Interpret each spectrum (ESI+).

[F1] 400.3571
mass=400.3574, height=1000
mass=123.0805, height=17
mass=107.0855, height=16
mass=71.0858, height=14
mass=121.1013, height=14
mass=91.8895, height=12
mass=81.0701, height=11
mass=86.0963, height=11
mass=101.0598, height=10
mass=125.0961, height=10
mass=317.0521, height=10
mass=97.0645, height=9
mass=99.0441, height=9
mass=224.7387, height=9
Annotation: Ion formula probably C27H46NO+. Retention 4.0 min.

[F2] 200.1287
mass=126.0916, height=1000 = C7H12NO+
mass=200.1287, height=474 = precursor
mass=83.0856, height=242 = C6H11+
mass=81.0700, height=142 = C6H9+
mass=55.0548, height=135 = C4H7+
mass=95.0856, height=130 = C7H11+
mass=128.9509, height=127
mass=123.0806, height=120 = C8H11O+
mass=131.9746, height=94
mass=121.1014, height=84 = C9H13+
mass=167.1067, height=83
mass=127.0950, height=73
mass=111.0806, height=73 = C7H11O+
mass=93.0700, height=71 = C7H9+
Annotation: Ion formula probably C10H18NO3+. A better scan would help confirm this. (p = 0.81). Retention 3.1 min.

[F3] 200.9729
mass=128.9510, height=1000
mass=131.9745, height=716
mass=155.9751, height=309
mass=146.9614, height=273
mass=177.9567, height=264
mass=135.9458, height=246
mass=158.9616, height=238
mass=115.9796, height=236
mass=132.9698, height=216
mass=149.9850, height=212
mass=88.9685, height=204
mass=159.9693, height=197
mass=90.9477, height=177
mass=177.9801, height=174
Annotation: Likely iron adduct ion: FeC5H7NO4+. (p = 0.97). Retention 9.3 min.

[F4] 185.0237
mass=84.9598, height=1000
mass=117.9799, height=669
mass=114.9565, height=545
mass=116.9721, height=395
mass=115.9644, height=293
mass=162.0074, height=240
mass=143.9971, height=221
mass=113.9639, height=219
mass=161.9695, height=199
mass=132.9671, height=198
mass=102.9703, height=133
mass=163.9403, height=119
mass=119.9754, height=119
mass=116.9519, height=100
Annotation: Likely inorganic or metal-containing ion. (p = 0.80). Retention 8.5 min.

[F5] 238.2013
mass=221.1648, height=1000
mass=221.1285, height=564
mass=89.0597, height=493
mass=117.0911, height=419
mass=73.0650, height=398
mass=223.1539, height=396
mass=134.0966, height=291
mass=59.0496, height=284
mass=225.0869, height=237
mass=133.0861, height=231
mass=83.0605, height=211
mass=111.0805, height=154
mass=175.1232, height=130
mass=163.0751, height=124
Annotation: Ion formula probably C11H28NO4+. A better scan would help confirm this. Some main peaks are unassigned, so the spectrum may be mixed. Retention 2.3 min.

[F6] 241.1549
mass=223.1439, height=1000 = C12H19N2O2+
mass=241.1549, height=598
mass=215.0816, height=550
mass=70.0654, height=475 = C4H8N+
mass=72.0810, height=318 = C4H10N+
mass=99.0441, height=302 = C5H7O2+
mass=239.1503, height=279
mass=183.1017, height=278 = C10H15O3+
mass=116.0707, height=265 = C5H10NO2+
mass=123.0808, height=262 = C8H11O+
mass=205.1340, height=254 = C12H17N2O+
mass=95.0492, height=241 = C6H7O+
mass=107.0856, height=229 = C8H11+
mass=109.0649, height=228 = C7H9O+
Annotation: Ion formula probably C12H21N2O3+. (p = 0.86). Retention 2.2 min.

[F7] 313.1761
mass=313.1764, height=1000 = precursor
mass=251.1391, height=393 = C13H19N2O3+
mass=295.1651, height=168 = C15H23N2O4+
mass=269.1494, height=149 = C13H21N2O4+
mass=86.0966, height=84 = C5H12N+
mass=149.0600, height=80 = C9H9O2+
mass=70.0655, height=74 = C4H8N+
mass=252.1428, height=70
mass=84.0810, height=68 = C5H10N+
mass=103.0390, height=66 = C4H7O3+
mass=223.1445, height=51 = C12H19N2O2+
mass=72.0810, height=46 = C4H10N+
mass=283.0970, height=40
mass=84.0445, height=39 = C4H6NO+
Annotation: Ion formula probably C15H25N2O5+. A better scan would help confirm this. (p = 0.88). Retention 2.1 min.

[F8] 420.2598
mass=113.0598, height=1000 = C6H9O2+
mass=229.1435, height=250 = C12H21O4+
mass=139.1121, height=170 = C9H15O+
mass=125.0964, height=159 = C8H13O+
mass=167.1070, height=158 = C10H15O2+
mass=121.1015, height=149 = C9H13+
mass=95.0855, height=104 = C7H11+
mass=211.1333, height=87 = C12H19O3+
mass=130.0656, height=84
mass=114.0631, height=76
mass=385.3098, height=76
mass=211.0946, height=74
mass=107.0857, height=73 = C8H11+
mass=149.0597, height=72 = C9H9O2+
Annotation: Ion formula probably C20H38NO8+. A better scan would help confirm this. (p = 0.68). Retention 4.3 min.

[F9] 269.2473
mass=109.1013, height=1000 = C8H13+
mass=123.1170, height=631 = C9H15+
mass=228.2323, height=602
mass=69.0702, height=583 = C5H9+
mass=95.0855, height=350 = C7H11+
mass=83.0856, height=338 = C6H11+
mass=137.1326, height=326 = C10H17+
mass=121.1013, height=239 = C9H13+
mass=81.0701, height=221 = C6H9+
mass=191.1796, height=198 = C14H23+
mass=97.1012, height=197 = C7H13+
mass=127.1119, height=195 = C8H15O+
mass=111.1170, height=191 = C8H15+
mass=57.0704, height=181 = C4H9+
Annotation: Likely formula C17H32O2 ([M+H]+, ion C17H33O2+). (p = 0.84). Retention 5.7 min.
Chance of each structure for C17H32O2 [M+H]+: CC(O)CC1C(C)(O)CCC2C(C)(C)CCCC21C, p=0.16 | none of these, p=0.84

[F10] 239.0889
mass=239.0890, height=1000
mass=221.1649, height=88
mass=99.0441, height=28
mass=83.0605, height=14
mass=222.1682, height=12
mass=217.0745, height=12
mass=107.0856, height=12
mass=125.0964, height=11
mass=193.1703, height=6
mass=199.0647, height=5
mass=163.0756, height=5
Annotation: Ion formula probably C10H16NaO5+. A better scan would help confirm this. Retention 2.7 min.

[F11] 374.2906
mass=155.1069, height=1000 = C9H15O2+
mass=95.0856, height=975 = C7H11+
mass=125.0965, height=829 = C8H13O+
mass=97.1012, height=642 = C7H13+
mass=137.0966, height=583 = C9H13O+
mass=121.1014, height=481 = C9H13+
mass=275.2006, height=458 = C18H27O2+
mass=182.1183, height=449 = C10H16NO2+
mass=123.0807, height=438 = C8H11O+
mass=211.1697, height=434 = C13H23O2+
mass=113.0600, height=431 = C6H9O2+
mass=93.0700, height=417 = C7H9+
mass=189.1128, height=408 = C9H17O4+
mass=179.1067, height=402 = C11H15O2+
Annotation: Ion formula probably C20H40NO5+. (p = 0.61). Retention 4.2 min.

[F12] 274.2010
mass=150.0916, height=1000 = C9H12NO+
mass=122.0967, height=356 = C8H12N+
mass=141.0549, height=123 = C7H9O3+
mass=113.0600, height=121 = C6H9O2+
mass=155.0705, height=120
mass=111.0806, height=117 = C7H11O+
mass=201.0763, height=109
mass=137.1327, height=100 = C10H17+
mass=123.0808, height=97 = C8H11O+
mass=119.0858, height=93 = C9H11+
mass=95.0857, height=91 = C7H11+
mass=139.1121, height=89 = C9H15O+
mass=109.1014, height=88 = C8H13+
mass=69.0703, height=82 = C5H9+
Annotation: Ion formula probably C14H28NO4+. (p = 0.61). Retention 3.9 min.

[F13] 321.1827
mass=289.1548, height=1000 = C16H21N2O3+
mass=150.0552, height=774 = C8H8NO2+
mass=138.0917, height=548 = C8H12NO+
mass=122.0603, height=386 = C7H8NO+
mass=272.1282, height=383 = C16H18NO3+
mass=164.0706, height=206 = C9H10NO2+
mass=97.0649, height=190 = C6H9O+
mass=290.1583, height=182
mass=304.1543, height=179 = C17H22NO4+
mass=140.1073, height=178 = C8H14NO+
mass=108.0446, height=160 = C6H6NO+
mass=113.0597, height=149 = C6H9O2+
mass=95.0856, height=123 = C7H11+
mass=244.1335, height=104 = C15H18NO2+
Annotation: Likely formula C17H24N2O4 ([M+H]+, ion C17H25N2O4+). (p = 0.83). Retention 3.6 min.

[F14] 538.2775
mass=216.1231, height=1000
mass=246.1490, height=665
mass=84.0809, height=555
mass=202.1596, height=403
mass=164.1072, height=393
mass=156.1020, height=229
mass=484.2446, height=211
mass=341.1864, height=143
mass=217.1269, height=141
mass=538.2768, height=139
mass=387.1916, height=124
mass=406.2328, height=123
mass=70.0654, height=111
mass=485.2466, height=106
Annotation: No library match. Tentative formulas, best first: C26H40N3O9+ (score 0.10, explains 92%). Losses from the precursor: 3 H2O to 484.2446. Low-mass fragments fit 164.1072 C10H14NO+, 156.1020 C8H14NO2+, 84.0809 C5H10N+, 70.0654 C4H8N+. Retention 2.1 min.

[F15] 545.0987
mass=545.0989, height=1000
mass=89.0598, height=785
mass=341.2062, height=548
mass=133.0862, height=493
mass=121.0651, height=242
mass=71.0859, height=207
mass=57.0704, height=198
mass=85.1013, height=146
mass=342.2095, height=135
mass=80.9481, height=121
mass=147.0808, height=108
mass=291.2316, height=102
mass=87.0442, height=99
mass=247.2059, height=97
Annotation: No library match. No formula scored well. Low-mass fragments fit 133.0862 C6H13O3+, 121.0651 C8H9O+, 89.0598 C4H9O2+, 87.0442 C4H7O2+, 85.1013 C6H13+, 71.0859 C5H11+, 57.0704 C4H9+. Retention 5.9 min.

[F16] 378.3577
mass=71.0858, height=1000 = C5H11+
mass=57.0703, height=974 = C4H9+
mass=85.1012, height=661 = C6H13+
mass=59.0496, height=528 = C3H7O+
mass=184.8892, height=314
mass=97.0650, height=220 = C6H9O+
mass=90.9768, height=212
mass=91.8880, height=190
mass=99.0442, height=135 = C5H7O2+
mass=101.0600, height=134 = C5H9O2+
mass=57.0341, height=132 = C3H5O+
mass=151.0969, height=126 = C6H15O4+
mass=339.1840, height=121
mass=242.8470, height=120
Annotation: Likely formula C21H44O4 ([M+NH4]+, ion C21H48NO4+). (p = 0.78). Retention 7.1 min.
Chance of each structure for C21H44O4 [M+NH4]+: 1-[1-(1-dodecoxypropan-2-yloxy)propan-2-yloxy]propan-2-ol, CCCCCCCCCCCCOCC(C)OCC(C)OCC(C)O, p=0.28 | 2-[2-(2-pentadecoxyethoxy)ethoxy]ethanol, CCCCCCCCCCCCCCCOCCOCCOCCO, p=0.08 | none of these, p=0.64

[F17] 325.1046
mass=325.1048, height=1000 = precursor
mass=95.0856, height=140 = C7H11+
mass=107.0857, height=112 = C8H11+
mass=99.0440, height=89 = C5H7O2+
mass=137.0966, height=77 = C9H13O+
mass=109.0650, height=77 = C7H9O+
mass=71.0859, height=71 = C5H11+
mass=81.0702, height=67 = C6H9+
mass=123.0807, height=67 = C8H11O+
mass=161.0959, height=62 = C11H13O+
mass=307.1896, height=61
mass=291.1954, height=59
mass=154.1227, height=59
mass=69.0701, height=56 = C5H9+
Annotation: Ion formula probably C17H18NaO5+. (p = 0.59). Retention 4.3 min.
Chance of each structure for C17H18O5 [M+Na]+: 2',4'-Dihydroxy-4,6'-dimethoxydihydrochalcone, COc1ccc(CCC(=O)c2c(O)cc(O)cc2OC)cc1, p=0.05 | COc1ccc(CCC(=O)c2c(O)cc(OC)cc2O)cc1, p=0.04 | 4,2',6'-Trihydroxy-4'-methoxy-3'-methyldihydrochalcone, COc1cc(O)c(C(=O)CCc2ccc(O)cc2)c(O)c1C, p=0.03 | none of these, p=0.88

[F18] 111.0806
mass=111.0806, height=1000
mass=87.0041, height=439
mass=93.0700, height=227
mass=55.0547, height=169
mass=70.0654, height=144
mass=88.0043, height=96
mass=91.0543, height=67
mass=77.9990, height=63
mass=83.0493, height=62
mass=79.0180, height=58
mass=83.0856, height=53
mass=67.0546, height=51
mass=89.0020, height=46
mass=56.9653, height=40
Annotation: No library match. No formula scored well. Losses from the precursor: H2O to 93.0700, CO to 83.0856, C2H4 to 83.0493. Low-mass fragments fit 93.0700 C7H9+, 83.0856 C6H11+, 83.0493 C5H7O+, 70.0654 C4H8N+, 67.0546 C5H7+, 55.0547 C4H7+. Retention 2.4 min.

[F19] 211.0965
mass=98.9842, height=1000
mass=149.0598, height=724 = C9H9O2+
mass=105.0336, height=444 = C7H5O+
mass=150.0632, height=78
mass=88.0758, height=55
mass=80.9480, height=53
mass=95.0856, height=53 = C7H11+
mass=151.1119, height=45
mass=111.0806, height=44 = C7H11O+
mass=109.0650, height=44 = C7H9O+
mass=57.0704, height=43 = C4H9+
mass=109.1013, height=42 = C8H13+
mass=99.0441, height=36
mass=91.8882, height=36
Annotation: Likely formula C11H14O4 ([M+H]+, ion C11H15O4+). (p = 0.81). Retention 5.3 min.
Chance of each structure for C11H14O4 [M+H]+: 2-(2-Hydroxyethoxy)ethyl benzoate, O=C(OCCOCCO)c1ccccc1, p=0.31 | none of these, p=0.69

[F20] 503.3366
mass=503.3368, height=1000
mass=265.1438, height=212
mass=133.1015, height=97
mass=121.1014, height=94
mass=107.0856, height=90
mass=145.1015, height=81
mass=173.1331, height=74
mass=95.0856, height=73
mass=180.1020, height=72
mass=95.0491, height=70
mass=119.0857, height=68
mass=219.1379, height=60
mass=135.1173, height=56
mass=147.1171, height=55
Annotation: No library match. No formula scored well. Low-mass fragments fit 173.1331 C13H17+, 147.1171 C11H15+, 145.1015 C11H13+, 135.1173 C10H15+, 133.1015 C10H13+, 121.1014 C9H13+, 119.0857 C9H11+, 107.0856 C8H11+, 95.0856 C7H11+, 95.0491 C6H7O+. Retention 3.5 min.

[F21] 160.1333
mass=113.9639, height=1000
mass=62.0605, height=920 = C2H8NO+
mass=71.0858, height=317 = C5H11+
mass=131.9745, height=285
mass=143.1070, height=190 = C8H15O2+
mass=72.9374, height=169
mass=99.0805, height=168 = C6H11O+
mass=160.1334, height=128 = precursor
mass=141.9591, height=86
mass=90.9477, height=85
mass=138.0345, height=83
mass=142.1231, height=76 = C8H16NO+
mass=84.9598, height=62
mass=137.9875, height=58
Annotation: The ion is C8H18NO2+. (p = 1.00). Retention 2.4 min.

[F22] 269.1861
mass=269.1859, height=1000 = precursor
mass=251.1754, height=183 = C14H23N2O2+
mass=164.0706, height=49
mass=252.1790, height=27
mass=207.1490, height=13 = C12H19N2O+
mass=233.1534, height=11
mass=224.0917, height=9
mass=135.0807, height=9 = C9H11O+
mass=81.0700, height=8 = C6H9+
mass=70.0655, height=7
mass=133.1015, height=7
mass=215.1432, height=6
mass=96.0678, height=6
mass=95.0856, height=6
Annotation: Ion formula probably C14H25N2O3+. A better scan would help confirm this. (p = 0.73). Retention 2.3 min.

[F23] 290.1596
mass=169.0860, height=1000 = C9H13O3+
mass=127.0755, height=278 = C7H11O2+
mass=109.0649, height=274 = C7H9O+
mass=101.0599, height=238 = C5H9O2+
mass=123.0806, height=191 = C8H11O+
mass=111.0441, height=185 = C6H7O2+
mass=121.1014, height=146 = C9H13+
mass=167.1068, height=145 = C10H15O2+
mass=227.1276, height=139 = C12H19O4+
mass=97.0648, height=135 = C6H9O+
mass=185.1176, height=111 = C10H17O3+
mass=113.0598, height=106 = C6H9O2+
mass=139.1120, height=101 = C9H15O+
mass=99.0442, height=98 = C5H7O2+
Annotation: Likely formula C13H20O6 ([M+NH4]+, ion C13H24NO6+). (p = 0.88). Retention 7.0 min.
Chance of each structure for C13H20O6 [M+NH4]+: 6,8-dioxotridecanedioic acid, O=C(O)CCCCC(=O)CC(=O)CCCCC(=O)O, p=0.05 | CCC1CC(=O)OC(C)CC(=O)OC(C)CC(=O)O1, p=0.03 | CC(C)(CC(=O)CC(=O)CC(C)(C)C(=O)O)C(=O)O (in silico), p=0.03 | none of these, p=0.89

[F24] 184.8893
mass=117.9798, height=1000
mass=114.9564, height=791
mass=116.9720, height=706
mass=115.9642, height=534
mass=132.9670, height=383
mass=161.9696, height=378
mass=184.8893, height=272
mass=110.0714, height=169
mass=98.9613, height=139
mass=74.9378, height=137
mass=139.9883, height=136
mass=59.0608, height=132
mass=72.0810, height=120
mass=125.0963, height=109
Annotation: Likely inorganic or metal-containing ion. (p = 0.80). Retention 7.1 min.

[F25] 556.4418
mass=89.0598, height=1000 = C4H9O2+
mass=133.0862, height=500 = C6H13O3+
mass=57.0704, height=136 = C4H9+
mass=71.0859, height=132 = C5H11+
mass=177.1127, height=90 = C8H17O4+
mass=85.1013, height=73 = C6H13+
mass=371.2277, height=62 = C16H35O9+
mass=87.0441, height=46 = C4H7O2+
mass=117.0913, height=44 = C6H13O2+
mass=134.0898, height=34
mass=91.8884, height=34
mass=90.9767, height=34
mass=200.9525, height=32
mass=113.8667, height=27
Annotation: [M+NH4]+ of C28H58O9; probably Octaethylene glycol monododecyl ether, CCCCCCCCCCCCOCCOCCOCCOCCOCCOCCOCCOCCO or a near isomer. (p = 0.73). Retention 6.0 min.
Chance of each structure for C28H58O9 [M+NH4]+: Octaethylene glycol monododecyl ether, CCCCCCCCCCCCOCCOCCOCCOCCOCCOCCOCCOCCO, p=0.73 | none of these, p=0.27

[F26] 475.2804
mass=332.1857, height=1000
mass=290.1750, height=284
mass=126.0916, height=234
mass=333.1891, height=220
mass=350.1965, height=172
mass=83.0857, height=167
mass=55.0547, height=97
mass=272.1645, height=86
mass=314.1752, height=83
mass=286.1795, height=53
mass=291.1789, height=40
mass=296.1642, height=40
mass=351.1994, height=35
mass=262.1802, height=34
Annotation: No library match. Tentative formulas, best first: C26H39N2O6+ (score 0.76, explains 83%). If right, neutral C26H38N2O6, [M+H]+. Under C26H39N2O6+: peaks explained: 350.1965 C19H28NO5+, 332.1857 C19H26NO4+, 314.1752 C19H24NO3+, 290.1750 C17H24NO3+, 286.1795 C18H24NO2+, 272.1645 C17H22NO2+, 126.0916 C7H12NO+, 83.0857 C6H11+, 55.0547 C4H7+. Retention 3.9 min.

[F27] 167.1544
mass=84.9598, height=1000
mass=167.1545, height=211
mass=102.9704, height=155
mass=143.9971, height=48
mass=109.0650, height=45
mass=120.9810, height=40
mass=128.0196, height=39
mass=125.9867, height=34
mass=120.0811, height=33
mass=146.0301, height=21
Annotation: Ion formula probably C10H19N2+. The call may need more than this one scan. Some main peaks are unassigned, so the spectrum may be mixed. Retention 9.1 min.

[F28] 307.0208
mass=307.0207, height=1000 = precursor
mass=219.9887, height=641 = C10H6NOS2+
mass=261.0153, height=404 = C12H9N2OS2+
mass=203.0278, height=296 = C10H7N2OS+
mass=209.1543, height=134
mass=149.0599, height=129 = C9H9O2+
mass=58.9955, height=118 = C2H3S+
mass=134.0966, height=117
mass=290.2114, height=116
mass=191.1436, height=86
mass=229.0429, height=75 = C12H9N2OS+
mass=86.9900, height=72 = C3H3OS+
mass=133.1015, height=72
mass=262.0193, height=64
Annotation: Likely formula C13H10N2O3S2 ([M+H]+, ion C13H11N2O3S2+). (p = 0.83). Retention 4.0 min.
Chance of each structure for C13H10N2O3S2 [M+H]+: O=C(O)C1CSC(C=Cc2nc3ccc(O)cc3s2)=N1, p=0.14 | Cc1nc2scc(-c3cccs3)c2c(=O)n1CC(=O)O, p=0.12 | O=C(O)C1CSC(c2csc(-c3ccccc3O)n2)=N1, p=0.04 | none of these, p=0.70

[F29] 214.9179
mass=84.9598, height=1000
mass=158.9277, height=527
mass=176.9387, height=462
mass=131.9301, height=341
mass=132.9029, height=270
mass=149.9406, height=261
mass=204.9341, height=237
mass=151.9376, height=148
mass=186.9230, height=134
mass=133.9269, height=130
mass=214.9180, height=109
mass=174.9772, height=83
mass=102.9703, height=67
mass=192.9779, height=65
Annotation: Likely inorganic or metal-containing ion. (p = 0.80). Retention 8.5 min.
